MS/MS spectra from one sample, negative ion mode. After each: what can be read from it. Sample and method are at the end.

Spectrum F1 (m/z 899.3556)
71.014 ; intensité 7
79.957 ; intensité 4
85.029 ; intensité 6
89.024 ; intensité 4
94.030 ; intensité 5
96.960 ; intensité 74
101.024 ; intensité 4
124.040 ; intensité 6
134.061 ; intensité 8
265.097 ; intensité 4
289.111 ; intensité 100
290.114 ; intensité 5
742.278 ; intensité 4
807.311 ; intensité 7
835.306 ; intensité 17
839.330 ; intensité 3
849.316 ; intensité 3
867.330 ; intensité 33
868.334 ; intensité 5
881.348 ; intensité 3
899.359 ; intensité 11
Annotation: Precursor loses CH4O to 867.330. Low-mass fragments fit 134.061 C8H8NO-, 124.040 C6H6NO2-, 85.029 C4H5O2-, 71.014 C3H3O2-. No formula scored well. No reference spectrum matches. CE 27.5.

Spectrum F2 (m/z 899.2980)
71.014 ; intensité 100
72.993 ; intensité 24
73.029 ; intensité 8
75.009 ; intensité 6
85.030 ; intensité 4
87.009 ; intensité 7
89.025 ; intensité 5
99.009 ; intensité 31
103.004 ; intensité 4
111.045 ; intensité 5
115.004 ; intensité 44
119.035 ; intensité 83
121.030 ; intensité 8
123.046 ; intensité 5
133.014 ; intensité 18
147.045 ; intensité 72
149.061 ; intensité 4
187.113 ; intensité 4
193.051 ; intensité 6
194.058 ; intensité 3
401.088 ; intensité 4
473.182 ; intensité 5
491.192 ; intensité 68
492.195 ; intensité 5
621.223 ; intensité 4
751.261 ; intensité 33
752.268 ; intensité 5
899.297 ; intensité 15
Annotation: Ion formula probably C44H51O20-. CE 27.5.
Peak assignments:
- 899.297 = C44H51O20- (precursor)
- 751.261 = C39H43O15-
- 491.192 = C25H31O10-
- 473.182 = C25H29O9-
- 193.051 = C10H9O4-
- 149.061 = C9H9O2-
- 147.045 = C9H7O2-
- 133.014 = C4H5O5-
- 123.046 = C7H7O2-
- 121.030 = C7H5O2-
- 119.035 = C4H7O4-
- 115.004 = C4H3O4-
- 111.045 = C6H7O2-
- 99.009 = C4H3O3-
- 89.025 = C3H5O3-
- 87.009 = C3H3O3-
- 75.009 = C2H3O3-
- 73.029 = C3H5O2-
- 72.993 = C2HO3-
- 71.014 = C3H3O2-

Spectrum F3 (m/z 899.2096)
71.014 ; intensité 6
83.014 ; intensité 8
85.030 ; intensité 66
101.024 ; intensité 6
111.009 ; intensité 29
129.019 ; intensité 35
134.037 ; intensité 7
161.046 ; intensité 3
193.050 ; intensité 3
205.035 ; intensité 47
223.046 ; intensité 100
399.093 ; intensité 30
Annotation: Low-mass fragments fit 111.009 C5H3O3-, 101.024 C4H5O3-, 85.030 C4H5O2-, 83.014 C4H3O2-, 71.014 C3H3O2-. No formula scored well. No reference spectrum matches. CE 27.5.

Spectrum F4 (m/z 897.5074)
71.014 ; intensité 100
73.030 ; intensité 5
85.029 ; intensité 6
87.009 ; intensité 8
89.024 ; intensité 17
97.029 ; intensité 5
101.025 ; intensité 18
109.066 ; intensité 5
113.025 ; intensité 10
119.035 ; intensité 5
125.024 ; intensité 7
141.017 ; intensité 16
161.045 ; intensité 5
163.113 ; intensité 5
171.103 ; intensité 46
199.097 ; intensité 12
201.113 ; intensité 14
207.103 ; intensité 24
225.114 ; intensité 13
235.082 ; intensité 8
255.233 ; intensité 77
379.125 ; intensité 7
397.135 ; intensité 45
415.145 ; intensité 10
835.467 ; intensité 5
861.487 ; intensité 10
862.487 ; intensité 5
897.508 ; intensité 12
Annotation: Ion C43H77O19-, likely [M-H]- of C43H78O19; structure open. CE 27.5.
Peak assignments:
- 897.508 = C43H77O19- (precursor)
- 861.487 = C43H73O17- (loss of 2 H2O)
- 379.125 = C15H23O11-
- 255.233 = C16H31O2-
- 235.082 = C9H15O7-
- 225.114 = C12H17O4-
- 207.103 = C12H15O3-
- 201.113 = C10H17O4-
- 199.097 = C10H15O4-
- 171.103 = C9H15O3-
- 163.113 = C11H15O-
- 161.045 = C6H9O5-
- 125.024 = C6H5O3-
- 119.035 = C4H7O4-
- 113.025 = C5H5O3-
- 109.066 = C7H9O-
- 101.025 = C4H5O3-
- 97.029 = C5H5O2-
- 89.024 = C3H5O3-
- 87.009 = C3H3O3-
- 85.029 = C4H5O2-
- 73.030 = C3H5O2-
- 71.014 = C3H3O2-

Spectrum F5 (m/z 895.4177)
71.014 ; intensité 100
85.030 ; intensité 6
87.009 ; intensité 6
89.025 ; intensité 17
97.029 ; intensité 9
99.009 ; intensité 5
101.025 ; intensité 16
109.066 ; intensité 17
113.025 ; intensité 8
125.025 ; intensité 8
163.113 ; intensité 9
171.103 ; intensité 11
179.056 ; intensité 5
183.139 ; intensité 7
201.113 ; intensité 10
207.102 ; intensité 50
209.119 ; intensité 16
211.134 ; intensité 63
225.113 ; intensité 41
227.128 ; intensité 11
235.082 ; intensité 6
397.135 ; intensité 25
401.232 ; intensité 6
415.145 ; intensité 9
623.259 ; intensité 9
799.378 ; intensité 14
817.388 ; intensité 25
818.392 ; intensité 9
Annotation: Low-mass fragments fit 163.113 C11H15O-, 125.025 C6H5O3-, 113.025 C5H5O3-, 109.066 C7H9O-, 101.025 C4H5O3-, 99.009 C4H3O3-, 97.029 C5H5O2-, 89.025 C3H5O3-, 87.009 C3H3O3-, 85.030 C4H5O2-, 71.014 C3H3O2-. Commonly read as 89.025 (lactate), though other structures fit. No formula scored well. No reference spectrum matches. CE 27.5.

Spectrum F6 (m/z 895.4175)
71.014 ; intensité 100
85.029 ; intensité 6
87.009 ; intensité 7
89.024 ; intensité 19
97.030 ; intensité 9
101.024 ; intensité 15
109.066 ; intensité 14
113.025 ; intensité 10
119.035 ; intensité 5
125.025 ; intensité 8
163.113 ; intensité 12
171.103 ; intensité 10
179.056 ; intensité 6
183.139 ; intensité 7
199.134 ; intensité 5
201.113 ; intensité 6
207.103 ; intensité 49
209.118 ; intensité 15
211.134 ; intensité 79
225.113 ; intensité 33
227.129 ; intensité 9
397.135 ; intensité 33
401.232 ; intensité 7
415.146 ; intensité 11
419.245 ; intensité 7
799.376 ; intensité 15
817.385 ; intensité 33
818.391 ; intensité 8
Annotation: Low-mass fragments fit 163.113 C11H15O-, 125.025 C6H5O3-, 119.035 C4H7O4-, 113.025 C5H5O3-, 109.066 C7H9O-, 101.024 C4H5O3-, 97.030 C5H5O2-, 89.024 C3H5O3-, 87.009 C3H3O3-, 85.029 C4H5O2-, 71.014 C3H3O2-. Commonly read as 89.024 (lactate), though other structures fit. No formula scored well. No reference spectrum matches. CE 27.5.

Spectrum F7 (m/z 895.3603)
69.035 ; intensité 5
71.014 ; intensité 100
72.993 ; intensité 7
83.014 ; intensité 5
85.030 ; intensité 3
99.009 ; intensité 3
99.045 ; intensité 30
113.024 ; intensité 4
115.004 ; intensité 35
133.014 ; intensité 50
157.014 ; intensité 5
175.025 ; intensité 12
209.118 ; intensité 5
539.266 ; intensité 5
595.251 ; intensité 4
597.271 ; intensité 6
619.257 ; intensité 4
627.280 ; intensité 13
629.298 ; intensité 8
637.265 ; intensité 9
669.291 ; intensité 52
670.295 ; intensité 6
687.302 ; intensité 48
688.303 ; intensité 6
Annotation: Low-mass fragments fit 115.004 C4H3O4-, 99.045 C5H7O2-, 72.993 C2HO3-, 71.014 C3H3O2-. No formula scored well. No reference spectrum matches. CE 27.5.

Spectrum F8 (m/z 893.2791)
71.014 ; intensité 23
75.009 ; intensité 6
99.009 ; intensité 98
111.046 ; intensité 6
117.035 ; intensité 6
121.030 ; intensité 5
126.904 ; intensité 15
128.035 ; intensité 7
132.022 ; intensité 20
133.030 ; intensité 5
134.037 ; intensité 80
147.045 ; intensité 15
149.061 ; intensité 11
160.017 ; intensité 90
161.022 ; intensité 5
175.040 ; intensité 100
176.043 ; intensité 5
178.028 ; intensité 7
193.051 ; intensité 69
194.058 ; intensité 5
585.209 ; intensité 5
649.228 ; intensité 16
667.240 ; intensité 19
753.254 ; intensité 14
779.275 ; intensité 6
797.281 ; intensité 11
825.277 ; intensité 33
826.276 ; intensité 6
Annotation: Low-mass fragments fit 128.035 C5H6NO3-, 111.046 C6H7O2-, 99.009 C4H3O3-, 75.009 C2H3O3-, 71.014 C3H3O2-. No formula scored well. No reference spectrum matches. CE 27.5.

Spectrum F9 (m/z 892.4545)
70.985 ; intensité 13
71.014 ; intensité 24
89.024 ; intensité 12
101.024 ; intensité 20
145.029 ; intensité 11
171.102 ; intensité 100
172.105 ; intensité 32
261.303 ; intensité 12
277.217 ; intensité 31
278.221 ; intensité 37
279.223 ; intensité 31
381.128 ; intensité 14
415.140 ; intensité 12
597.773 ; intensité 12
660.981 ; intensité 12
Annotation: Low-mass fragments fit 101.024 C4H5O3-, 89.024 C3H5O3-, 71.014 C3H3O2-. No formula scored well. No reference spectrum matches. CE 27.5.

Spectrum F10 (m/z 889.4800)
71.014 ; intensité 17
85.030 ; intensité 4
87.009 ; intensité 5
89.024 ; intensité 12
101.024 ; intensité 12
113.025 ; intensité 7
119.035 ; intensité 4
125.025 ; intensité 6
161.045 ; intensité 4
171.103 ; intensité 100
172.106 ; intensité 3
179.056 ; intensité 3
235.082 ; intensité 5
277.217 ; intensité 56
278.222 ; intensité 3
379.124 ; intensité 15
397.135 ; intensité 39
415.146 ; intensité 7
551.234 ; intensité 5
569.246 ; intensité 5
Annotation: Ion formula probably C44H73O18-. CE 27.5.
Peak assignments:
- 569.246 = C24H41O15-
- 551.234 = C24H39O14-
- 415.146 = C15H27O13-
- 397.135 = C15H25O12-
- 171.103 = C9H15O3-
- 161.045 = C6H9O5-
- 125.025 = C6H5O3-
- 119.035 = C4H7O4-
- 113.025 = C5H5O3-
- 101.024 = C4H5O3-
- 89.024 = C3H5O3-
- 87.009 = C3H3O3-
- 85.030 = C4H5O2-
- 71.014 = C3H3O2-

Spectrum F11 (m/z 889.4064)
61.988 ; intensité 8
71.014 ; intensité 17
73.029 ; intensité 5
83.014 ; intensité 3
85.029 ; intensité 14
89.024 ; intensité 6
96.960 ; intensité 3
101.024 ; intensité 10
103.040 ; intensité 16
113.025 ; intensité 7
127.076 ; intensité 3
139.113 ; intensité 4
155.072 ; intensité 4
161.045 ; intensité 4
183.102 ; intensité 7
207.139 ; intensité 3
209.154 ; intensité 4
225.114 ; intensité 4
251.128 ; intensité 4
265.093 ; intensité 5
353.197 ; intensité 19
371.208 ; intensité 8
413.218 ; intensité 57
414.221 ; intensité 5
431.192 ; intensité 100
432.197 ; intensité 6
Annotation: Ion formula probably C42H65O20-. CE 27.5.
Structure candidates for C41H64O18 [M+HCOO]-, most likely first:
- Evonoside, CC1OC(OC2CCC3(C)C(CCC4C3CCC3(C)C(C5=CC(=O)OC5)CCC43O)C2)C(OC2OC(CO)C(O)C(O)C2O)C(OC2OC(CO)C(O)C(O)C2O)C1O (0.14)
- CC1OC(OC2CCC3(C)C(CCC4C3CCC3(C)C(C5=CC(=O)OC5)CCC43O)C2)C(O)C(O)C1OC1OC(CO)C(OC2OC(CO)C(O)C(O)C2O)C(O)C1O (0.03)
- not listed (0.83)
Peak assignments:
- 413.218 = C21H33O8-
- 371.208 = C19H31O7-
- 353.197 = C19H29O6-
- 183.102 = C10H15O3-
- 113.025 = C5H5O3-
- 103.040 = C4H7O3-
- 101.024 = C4H5O3-
- 89.024 = C3H5O3-
- 85.029 = C4H5O2-
- 73.029 = C3H5O2-
- 71.014 = C3H3O2-

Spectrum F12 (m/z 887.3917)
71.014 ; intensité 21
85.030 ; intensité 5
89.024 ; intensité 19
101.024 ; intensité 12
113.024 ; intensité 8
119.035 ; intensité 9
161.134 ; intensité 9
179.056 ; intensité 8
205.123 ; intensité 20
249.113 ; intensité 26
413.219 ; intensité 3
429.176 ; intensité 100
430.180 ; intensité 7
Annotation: Composition C42H63O20-; not identified further. CE 27.5.

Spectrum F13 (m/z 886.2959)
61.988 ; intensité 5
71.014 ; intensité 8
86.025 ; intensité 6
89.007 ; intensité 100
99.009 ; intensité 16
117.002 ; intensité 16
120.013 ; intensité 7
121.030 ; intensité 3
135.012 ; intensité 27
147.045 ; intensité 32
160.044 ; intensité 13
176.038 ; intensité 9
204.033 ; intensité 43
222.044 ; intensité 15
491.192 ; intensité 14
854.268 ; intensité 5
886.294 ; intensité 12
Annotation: Low-mass fragments fit 99.009 C4H3O3-, 86.025 C3H4NO2-, 71.014 C3H3O2-. No formula scored well. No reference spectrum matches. CE 27.5.

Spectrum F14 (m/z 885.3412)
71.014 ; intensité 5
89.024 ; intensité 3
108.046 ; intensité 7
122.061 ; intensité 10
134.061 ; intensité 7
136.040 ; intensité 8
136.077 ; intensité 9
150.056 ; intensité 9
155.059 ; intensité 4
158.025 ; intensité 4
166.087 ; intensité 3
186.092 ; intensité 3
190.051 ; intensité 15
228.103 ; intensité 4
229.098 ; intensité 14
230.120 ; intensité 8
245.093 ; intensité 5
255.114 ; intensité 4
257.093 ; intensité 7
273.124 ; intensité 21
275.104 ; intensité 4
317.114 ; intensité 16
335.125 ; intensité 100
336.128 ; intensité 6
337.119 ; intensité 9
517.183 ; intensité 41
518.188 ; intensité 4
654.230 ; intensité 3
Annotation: Low-mass fragments fit 150.056 C8H8NO2-, 136.077 C8H10NO-, 136.040 C7H6NO2-, 122.061 C7H8NO-, 108.046 C6H6NO-. No formula scored well. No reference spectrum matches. CE 27.5.

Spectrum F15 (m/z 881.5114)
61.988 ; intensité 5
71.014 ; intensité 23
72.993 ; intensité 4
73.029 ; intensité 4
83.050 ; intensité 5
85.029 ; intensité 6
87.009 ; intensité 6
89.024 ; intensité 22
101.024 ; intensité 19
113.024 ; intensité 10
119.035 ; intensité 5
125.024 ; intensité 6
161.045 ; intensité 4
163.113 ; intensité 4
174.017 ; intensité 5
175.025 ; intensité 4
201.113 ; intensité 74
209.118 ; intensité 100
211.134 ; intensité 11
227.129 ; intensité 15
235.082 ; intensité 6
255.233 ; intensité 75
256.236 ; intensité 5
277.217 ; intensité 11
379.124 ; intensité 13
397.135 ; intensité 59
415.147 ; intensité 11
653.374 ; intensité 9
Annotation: Low-mass fragments fit 125.024 C6H5O3-, 119.035 C4H7O4-, 113.024 C5H5O3-, 101.024 C4H5O3-, 89.024 C3H5O3-, 87.009 C3H3O3-, 85.029 C4H5O2-, 71.014 C3H3O2-. Commonly read as 89.024 (lactate), though other structures fit. No formula scored well. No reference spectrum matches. CE 27.5.

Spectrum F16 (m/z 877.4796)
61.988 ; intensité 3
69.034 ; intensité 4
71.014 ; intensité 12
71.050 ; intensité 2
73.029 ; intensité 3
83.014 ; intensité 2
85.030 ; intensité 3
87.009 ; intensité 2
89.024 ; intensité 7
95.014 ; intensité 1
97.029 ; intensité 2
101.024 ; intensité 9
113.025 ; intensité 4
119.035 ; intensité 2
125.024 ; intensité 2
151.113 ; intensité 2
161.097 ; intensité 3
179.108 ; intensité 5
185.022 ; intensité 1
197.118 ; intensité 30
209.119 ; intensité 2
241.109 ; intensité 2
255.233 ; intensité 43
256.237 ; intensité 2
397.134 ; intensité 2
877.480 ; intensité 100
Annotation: Ion formula probably C43H73O18-. CE 27.5.
Peak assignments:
- 877.480 = C43H73O18- (precursor)
- 255.233 = C16H31O2-
- 209.119 = C12H17O3-
- 197.118 = C11H17O3-
- 179.108 = C11H15O2-
- 161.097 = C11H13O-
- 151.113 = C10H15O-
- 125.024 = C6H5O3-
- 119.035 = C4H7O4-
- 113.025 = C5H5O3-
- 101.024 = C4H5O3-
- 97.029 = C5H5O2-
- 89.024 = C3H5O3-
- 87.009 = C3H3O3-
- 85.030 = C4H5O2-
- 83.014 = C4H3O2-
- 73.029 = C3H5O2-
- 71.014 = C3H3O2-
- 69.034 = C4H5O-

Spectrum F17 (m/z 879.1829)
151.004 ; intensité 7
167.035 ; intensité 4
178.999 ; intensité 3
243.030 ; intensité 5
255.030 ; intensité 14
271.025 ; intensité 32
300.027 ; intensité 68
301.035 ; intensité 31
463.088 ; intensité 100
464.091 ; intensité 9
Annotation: Ion formula probably C38H39O24-. CE 27.5.
Peak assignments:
- 463.088 = C21H19O12-
- 243.030 = C13H7O5-

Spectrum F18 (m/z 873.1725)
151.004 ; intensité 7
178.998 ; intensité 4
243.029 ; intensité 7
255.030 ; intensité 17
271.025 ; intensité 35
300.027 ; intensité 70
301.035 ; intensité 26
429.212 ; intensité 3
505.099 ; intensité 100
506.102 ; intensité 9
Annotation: Ion C39H37O23-, likely [M-H]- of C39H38O23; structure open. Class: Flavonoids. CE 27.5.
Structure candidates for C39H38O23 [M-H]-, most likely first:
- O=C(O)CC(=O)OCC1OC(Oc2c(-c3ccc(O)c(O)c3)oc3cc(O)cc(O)c3c2=O)C(OC2OC(CO)C(O)C(O)C2OC(=O)C=Cc2ccc(O)c(O)c2)C(O)C1O (0.14)
- O=C(O)CC(=O)OCC1OC(OC2C(Oc3c(-c4ccc(O)c(O)c4)oc4cc(O)cc(O)c4c3=O)OC(COC(=O)C=Cc3ccc(O)c(O)c3)C(O)C2O)C(O)C(O)C1O (in silico) (0.03)
- not listed (0.83)
Peak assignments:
- 505.099 = C23H21O13-
- 300.027 = C15H8O7-•

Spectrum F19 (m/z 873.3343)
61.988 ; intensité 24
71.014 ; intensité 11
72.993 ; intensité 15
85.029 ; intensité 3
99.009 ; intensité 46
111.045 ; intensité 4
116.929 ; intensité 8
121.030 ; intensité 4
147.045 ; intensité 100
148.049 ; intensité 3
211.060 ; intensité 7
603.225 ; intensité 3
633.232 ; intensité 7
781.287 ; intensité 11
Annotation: Low-mass fragments fit 99.009 C4H3O3-, 72.993 C2HO3-, 71.014 C3H3O2-. No formula scored well. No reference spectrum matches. CE 27.5.

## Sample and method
Organism listed for the study: Melia azedarach
Instrument: Q Exactive
Study: Reference metabolome of Melia azedarach, several tissues, redundant spectra removed
